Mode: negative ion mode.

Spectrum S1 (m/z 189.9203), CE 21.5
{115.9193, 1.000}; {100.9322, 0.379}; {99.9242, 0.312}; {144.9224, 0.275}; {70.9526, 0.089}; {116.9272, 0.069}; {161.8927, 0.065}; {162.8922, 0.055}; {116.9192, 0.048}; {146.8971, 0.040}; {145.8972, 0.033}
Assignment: Reads as inorganic or metal-containing ion. It comes off at 1083 s.

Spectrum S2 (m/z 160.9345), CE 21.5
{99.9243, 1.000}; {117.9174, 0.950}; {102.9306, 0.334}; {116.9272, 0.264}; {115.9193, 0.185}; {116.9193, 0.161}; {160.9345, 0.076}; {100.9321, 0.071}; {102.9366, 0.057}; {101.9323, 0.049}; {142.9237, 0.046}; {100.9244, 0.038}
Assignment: Reads as inorganic or metal-containing ion. The spectrum may be mixed. It comes off at 1083 s.

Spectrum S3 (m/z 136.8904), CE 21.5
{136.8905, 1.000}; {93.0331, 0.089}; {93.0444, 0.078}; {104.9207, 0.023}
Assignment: Reads as inorganic or metal-containing ion. A better scan would help confirm this. It comes off at 1084 s.

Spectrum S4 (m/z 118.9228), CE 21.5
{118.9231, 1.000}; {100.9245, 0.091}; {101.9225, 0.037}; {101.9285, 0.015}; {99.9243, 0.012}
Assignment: Reads as inorganic or metal-containing ion. The spectrum may be mixed. It comes off at 1084 s.

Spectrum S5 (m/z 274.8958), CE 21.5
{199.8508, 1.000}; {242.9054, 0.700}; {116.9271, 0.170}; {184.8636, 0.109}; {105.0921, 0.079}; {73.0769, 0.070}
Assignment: Reads as inorganic or metal-containing ion. It comes off at 1084 s.

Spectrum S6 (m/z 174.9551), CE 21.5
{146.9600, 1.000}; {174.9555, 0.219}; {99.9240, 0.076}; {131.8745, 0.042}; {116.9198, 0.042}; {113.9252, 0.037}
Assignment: Reads as inorganic or metal-containing ion. It comes off at 1085 s.

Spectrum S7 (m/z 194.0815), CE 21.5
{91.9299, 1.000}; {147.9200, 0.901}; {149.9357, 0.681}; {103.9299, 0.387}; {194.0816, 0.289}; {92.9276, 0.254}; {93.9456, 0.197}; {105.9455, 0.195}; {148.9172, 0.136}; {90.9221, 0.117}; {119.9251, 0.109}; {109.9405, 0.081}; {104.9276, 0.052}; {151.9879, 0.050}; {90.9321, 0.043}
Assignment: Reads as inorganic or metal-containing ion. The spectrum may be mixed. It comes off at 1085 s.

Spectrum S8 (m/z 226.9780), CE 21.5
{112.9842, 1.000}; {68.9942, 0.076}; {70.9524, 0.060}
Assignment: Reads as inorganic or metal-containing ion. It comes off at 1087 s.

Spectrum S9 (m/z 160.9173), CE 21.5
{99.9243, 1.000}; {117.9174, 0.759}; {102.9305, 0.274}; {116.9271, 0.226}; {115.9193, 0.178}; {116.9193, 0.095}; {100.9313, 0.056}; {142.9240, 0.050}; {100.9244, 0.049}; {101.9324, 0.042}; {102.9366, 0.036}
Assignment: Reads as inorganic or metal-containing ion. The spectrum may be mixed. It comes off at 1087 s.

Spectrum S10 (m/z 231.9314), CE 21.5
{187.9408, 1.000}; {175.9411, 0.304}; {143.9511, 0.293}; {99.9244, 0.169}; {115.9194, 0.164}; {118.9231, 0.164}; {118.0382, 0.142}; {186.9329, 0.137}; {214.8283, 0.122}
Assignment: Reads as inorganic or metal-containing ion. It comes off at 1087 s.

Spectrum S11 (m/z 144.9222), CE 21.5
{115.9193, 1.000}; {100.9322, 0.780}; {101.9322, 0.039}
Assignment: Reads as inorganic or metal-containing ion. It comes off at 1087 s.

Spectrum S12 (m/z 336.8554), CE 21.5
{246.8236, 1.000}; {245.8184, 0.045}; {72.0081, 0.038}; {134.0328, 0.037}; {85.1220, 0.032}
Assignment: Reads as inorganic or metal-containing ion. It comes off at 1088 s.

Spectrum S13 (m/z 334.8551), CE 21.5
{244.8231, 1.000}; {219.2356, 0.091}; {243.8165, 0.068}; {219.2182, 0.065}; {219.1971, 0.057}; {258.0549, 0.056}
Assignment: Reads as inorganic or metal-containing ion. A better scan would help confirm this. It comes off at 1088 s.

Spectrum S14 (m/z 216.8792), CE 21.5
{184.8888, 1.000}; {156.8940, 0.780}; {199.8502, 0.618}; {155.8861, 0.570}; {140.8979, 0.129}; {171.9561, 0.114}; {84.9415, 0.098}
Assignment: Reads as inorganic or metal-containing ion. The spectrum may be mixed. It comes off at 1088 s.

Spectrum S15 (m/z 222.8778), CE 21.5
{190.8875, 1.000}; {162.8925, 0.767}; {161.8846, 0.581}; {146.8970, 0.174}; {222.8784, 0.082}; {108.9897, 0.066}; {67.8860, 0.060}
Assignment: Reads as inorganic or metal-containing ion. It comes off at 1089 s.

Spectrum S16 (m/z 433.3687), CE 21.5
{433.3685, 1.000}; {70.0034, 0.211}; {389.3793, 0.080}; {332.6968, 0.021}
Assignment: Best ion formula, uncertain: C28H49O3-. It comes off at 1089 s.

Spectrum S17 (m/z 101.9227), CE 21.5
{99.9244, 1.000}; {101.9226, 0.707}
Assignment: Reads as inorganic or metal-containing ion. A better scan would help confirm this. The spectrum may be mixed. It comes off at 1091 s.

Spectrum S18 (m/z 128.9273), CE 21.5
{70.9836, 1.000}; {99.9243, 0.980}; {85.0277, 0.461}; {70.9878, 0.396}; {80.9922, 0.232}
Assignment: Reads as inorganic or metal-containing ion. The spectrum may be mixed. It comes off at 1091 s.

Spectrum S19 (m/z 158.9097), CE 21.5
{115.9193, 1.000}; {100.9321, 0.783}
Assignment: Reads as inorganic or metal-containing ion. The spectrum may be mixed. It comes off at 1091 s.

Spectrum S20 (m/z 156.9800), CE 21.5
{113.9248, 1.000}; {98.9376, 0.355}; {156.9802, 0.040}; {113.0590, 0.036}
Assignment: Reads as inorganic or metal-containing ion. It comes off at 1092 s.

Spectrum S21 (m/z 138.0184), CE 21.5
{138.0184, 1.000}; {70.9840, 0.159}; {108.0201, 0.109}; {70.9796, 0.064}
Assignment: Reads as inorganic or metal-containing ion. A better scan would help confirm this. It comes off at 1092 s.

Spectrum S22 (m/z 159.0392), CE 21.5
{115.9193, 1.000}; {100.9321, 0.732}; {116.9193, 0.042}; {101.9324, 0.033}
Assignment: Reads as inorganic or metal-containing ion. The spectrum may be mixed. It comes off at 1092 s.

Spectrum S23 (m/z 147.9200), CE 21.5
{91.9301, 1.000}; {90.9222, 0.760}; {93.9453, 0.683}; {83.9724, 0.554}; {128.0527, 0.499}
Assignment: Reads as inorganic or metal-containing ion. It comes off at 1092 s.

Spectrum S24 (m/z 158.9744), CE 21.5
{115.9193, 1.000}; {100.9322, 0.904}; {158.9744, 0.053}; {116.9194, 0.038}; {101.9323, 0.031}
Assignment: Reads as inorganic or metal-containing ion. It comes off at 1093 s.

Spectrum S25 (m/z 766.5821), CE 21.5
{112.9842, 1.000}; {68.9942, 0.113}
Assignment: Best ion formula, uncertain: C42H81NNaO9-. Another ion of the same compound would help confirm this. It comes off at 1093 s.

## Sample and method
Source: Solanum lycopersicum
Acquired on: Thermo Q Exactive Plus Orbitrap
Study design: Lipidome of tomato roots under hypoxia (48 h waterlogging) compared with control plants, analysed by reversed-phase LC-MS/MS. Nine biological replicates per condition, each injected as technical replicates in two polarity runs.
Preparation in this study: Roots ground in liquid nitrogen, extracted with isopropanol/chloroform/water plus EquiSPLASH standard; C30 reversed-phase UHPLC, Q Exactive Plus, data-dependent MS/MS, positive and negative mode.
Strain: Moneymaker
Material: roots
Method: C30 reversed phase, negative mode
Treatment: hypoxia (48 h waterlogging)
Extract: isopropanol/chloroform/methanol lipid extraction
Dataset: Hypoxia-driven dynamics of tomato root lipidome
